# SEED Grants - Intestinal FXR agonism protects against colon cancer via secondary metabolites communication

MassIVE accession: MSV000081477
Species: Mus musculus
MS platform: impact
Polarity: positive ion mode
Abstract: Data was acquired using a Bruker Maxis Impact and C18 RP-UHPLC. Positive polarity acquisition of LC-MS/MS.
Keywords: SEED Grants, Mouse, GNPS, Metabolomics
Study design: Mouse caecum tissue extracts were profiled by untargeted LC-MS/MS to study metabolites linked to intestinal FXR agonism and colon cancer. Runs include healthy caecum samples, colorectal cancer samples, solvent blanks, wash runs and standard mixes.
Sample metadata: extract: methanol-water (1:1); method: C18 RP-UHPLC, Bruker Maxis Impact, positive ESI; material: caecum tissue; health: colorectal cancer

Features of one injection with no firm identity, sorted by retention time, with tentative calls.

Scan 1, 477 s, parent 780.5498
86.0973: 3 | 146.9808: 86 (C2H5NaO4P+) | 164.9915: 6 (C2H7NaO5P+) | 184.0718: 19
239.2342: 2 | 263.2344: 2 | 441.2369: 2 | 465.2365: 7 (C23H39NaO6P+)
575.5015: 41 | 576.5057: 15 | 577.5106: 3 | 597.4840: 94
598.4874: 34 | 599.4911: 8 | 721.4761: 74 (C39H71NaO8P+ (loss of C3H9N)) | 722.4793: 33
723.4840: 8 | 780.5499: 100 (precursor)
Interpretation: C42H80NNaO8P+; most likely C42H80NO8P as [M+Na]+. No structure assigned. Class: Glycerophospholipids. Confidence 0.74.

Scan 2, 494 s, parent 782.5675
146.9810: 12 | 184.0723: 100 (C5H15NO4P+) | 185.0753: 5 | 575.5023: 5 (C37H67O4+)
576.5047: 2 | 597.4839: 12 | 598.4875: 5 | 721.4764: 9
722.4806: 4 | 780.5500: 13 | 782.5657: 8 (precursor)
Interpretation: Ion formula probably C44H81NO8P+. Class: Glycerophospholipids. Confidence 0.70.

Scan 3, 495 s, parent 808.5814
146.9809: 100 (C2H5NaO4P+) | 164.9915: 9 (C2H7NaO5P+) | 184.0720: 52 | 601.5158: 9
603.5329: 31 | 604.5367: 12 | 622.4880: 18 (C35H70NNaO4P+) | 623.4974: 25
624.5017: 9 | 625.5146: 73 | 626.5181: 31 | 746.4792: 13
747.4892: 19 | 749.5073: 62 (C41H75NaO8P+ (loss of C3H9N)) | 750.5107: 27 | 805.5532: 19
806.5634: 27 | 808.5804: 91 (precursor)
Interpretation: Likely the lipid PC 36:2 (C44H84NO8P, [M+Na]+). Another ion of the same compound would help confirm this. Confidence 0.86.

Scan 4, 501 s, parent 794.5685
146.9808: 38 (C2H5NaO4P+) | 164.9924: 3 | 184.0723: 100 | 185.0750: 6
465.2381: 3 | 589.5171: 18 | 590.5209: 6 | 611.4985: 44
612.5041: 19 | 613.5062: 4 | 735.4914: 31 (C40H73NaO8P+ (loss of C3H9N)) | 736.4965: 14
737.4924: 4 | 792.5860: 3 | 794.5655: 42 (precursor)
Interpretation: Ion formula probably C43H82NNaO8P+. Confidence 0.67.

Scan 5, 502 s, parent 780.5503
146.9811: 17 (C2H5NaO4P+) | 184.0722: 100 | 185.0760: 2 | 575.5024: 7
576.5065: 3 | 597.4838: 17 | 598.4876: 6 | 721.4761: 12 (C39H71NaO8P+ (loss of C3H9N))
722.4816: 5 | 780.5499: 15 (precursor)
Interpretation: Ion formula probably C42H80NNaO8P+. Class: Glycerophospholipids. Confidence 0.62.

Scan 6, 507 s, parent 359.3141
95.0865: 83 | 97.0999: 13 (C7H13+) | 107.0821: 10 | 109.1006: 100 (C8H13+)
110.1038: 9 | 111.1170: 6 (C8H15+) | 123.1143: 30 | 125.0954: 6 (C8H13O+)
137.1336: 9 | 142.1640: 6 | 153.1182: 6 | 173.1535: 7 (C10H21O2+)
193.1937: 6 (C14H25+) | 219.1881: 6 | 249.2599: 10 | 285.2758: 14
341.3042: 73 (C21H41O3+ (loss of H2O)) | 342.3027: 21
Interpretation: Likely the lipid MG 18:0 (C21H42O4, [M+H]+). A better scan would help confirm this. Confidence 0.84.

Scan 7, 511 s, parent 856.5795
86.0990: 5 | 146.9810: 22 (C2H5NaO4P+) | 184.0728: 100 | 184.1184: 2
184.1381: 3 | 185.0798: 4 (C9H13O4+) | 550.3358: 2 | 651.5311: 9
673.5134: 32 | 674.5196: 15 | 675.5222: 4 | 677.5436: 2
797.5143: 18 | 798.5076: 10 | 800.5292: 2 | 854.5806: 3
854.6172: 3 | 856.5766: 22 (precursor)
Interpretation: The ion is C48H84NNaO8P+. Class: Glycerophospholipids. A better scan would help confirm this. Confidence 0.95.

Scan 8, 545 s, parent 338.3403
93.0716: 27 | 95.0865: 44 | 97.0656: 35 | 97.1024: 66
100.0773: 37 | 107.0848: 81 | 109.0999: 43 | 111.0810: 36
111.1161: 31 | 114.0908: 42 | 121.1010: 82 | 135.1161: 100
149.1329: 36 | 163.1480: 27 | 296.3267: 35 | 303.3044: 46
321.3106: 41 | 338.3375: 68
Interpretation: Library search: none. Candidate ion formulas, none certain: C22H44NO+ (score 0.91, explains 58%). The first would be C22H43NO as [M+H]+. If C22H44NO+: main product ions: 303.3044 C22H39+, 163.1480 C12H19+, 149.1329 C11H17+, 135.1161 C10H15+, 121.1010 C9H13+, 114.0908 C6H12NO+, 111.1161 C8H15+, 111.0810 C7H11O+, 109.0999 C8H13+, 107.0848 C8H11+. Neutral losses: H2O + NH3 to 303.3044.

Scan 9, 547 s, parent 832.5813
146.9809: 6 (C2H5NaO4P+) | 184.0720: 100 | 185.0748: 5 | 649.5148: 12
650.5178: 5 | 773.5078: 7 (C43H75NaO8P+ (loss of C3H9N)) | 774.5122: 3 | 830.5663: 5
832.5810: 11 (precursor)
Interpretation: Ion formula probably C46H84NNaO8P+. Class: Glycerophospholipids. Confidence 0.61.

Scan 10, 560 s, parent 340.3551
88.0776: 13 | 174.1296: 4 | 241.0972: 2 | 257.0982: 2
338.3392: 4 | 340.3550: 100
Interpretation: Ion formula probably C22H46NO+. A better scan would help confirm this.

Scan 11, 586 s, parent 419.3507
98.9776: 4 | 99.0094: 4 | 125.0549: 4 | 153.0533: 100 (C8H9O3+)
154.0692: 7 | 163.0133: 4 | 166.9954: 4 | 169.0097: 4
174.1098: 5 | 179.0029: 4 | 183.0596: 3 | 184.0723: 11
198.0095: 3 | 237.0028: 4 | 281.1007: 4 | 291.1623: 4
313.1920: 4 | 417.2570: 14
Interpretation: Ion formula probably C27H47O3+. Confidence 0.76.
Ranked candidates for C27H46O3 [M+H]+: methyl 4-nonadecoxybenzoate, CCCCCCCCCCCCCCCCCCCOc1ccc(C(=O)OC)cc1: 10%; not listed: 90%

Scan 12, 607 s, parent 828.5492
146.9803: 86 (C2H5NaO4P+) | 150.1366: 10 | 164.9868: 9 | 184.0718: 100
305.9781: 46 | 489.2381: 12 | 623.4917: 9 | 625.5172: 13
645.4841: 73 | 646.4843: 36 | 647.4973: 83 | 648.4981: 24
649.5204: 16 (C43H69O4+) | 769.4786: 37 (C43H71NaO8P+ (loss of C3H9N)) | 770.4767: 14 | 771.4984: 36
773.5189: 12 | 828.5510: 51 (precursor)
Interpretation: Ion formula probably C46H80NNaO8P+. Class: Glycerophospholipids. Confidence 0.79.

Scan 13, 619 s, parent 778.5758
109.0990: 4 | 146.9826: 8 | 164.0097: 5 (C4H7NO4P+) | 184.0719: 100 (C5H15NO4P+)
203.1761: 6 | 355.0598: 4 | 359.0276: 5 | 385.2763: 4
387.2923: 6 | 577.5126: 6 | 578.5278: 4 | 599.4953: 10
637.5617: 16 | 638.5569: 13 (C43H74O3+•) | 639.5594: 5 | 666.4727: 5
723.4973: 6 | 775.5483: 6
Interpretation: Ion formula probably C45H81NO7P+. Confidence 0.85.

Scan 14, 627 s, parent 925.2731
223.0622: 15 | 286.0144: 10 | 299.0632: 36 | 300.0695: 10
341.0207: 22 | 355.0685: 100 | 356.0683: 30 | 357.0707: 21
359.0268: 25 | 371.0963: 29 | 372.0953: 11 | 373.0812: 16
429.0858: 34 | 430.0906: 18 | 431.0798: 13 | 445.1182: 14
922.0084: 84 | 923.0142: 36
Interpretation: Likely siloxane background ion. Confidence 0.95.

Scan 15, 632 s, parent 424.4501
88.0766: 1 | 102.0896: 2 | 128.1053: 1 | 130.1188: 1
138.1267: 1 (C9H16N+) | 172.1694: 2 (C10H22NO+) | 182.1910: 1 | 200.1989: 15 (C12H26NO+)
201.2036: 3 | 228.2331: 5 | 229.2447: 1 | 251.0477: 1
256.2629: 7 (C16H34NO+) | 257.2682: 2 | 270.2927: 1 | 284.2977: 2
298.3083: 1 (C19H40NO+) | 424.4508: 100 (precursor)
Interpretation: Ion formula probably C28H58NO+. A better scan would help confirm this. Confidence 0.83.
Ranked candidates for C28H57NO [M+H]+: N-octadecyldecanamide, CCCCCCCCCCCCCCCCCCNC(=O)CCCCCCCCC: 30%; N-hexadecyldodecanamide, CCCCCCCCCCCCCCCCNC(=O)CCCCCCCCCCC: 8%; not listed: 62%
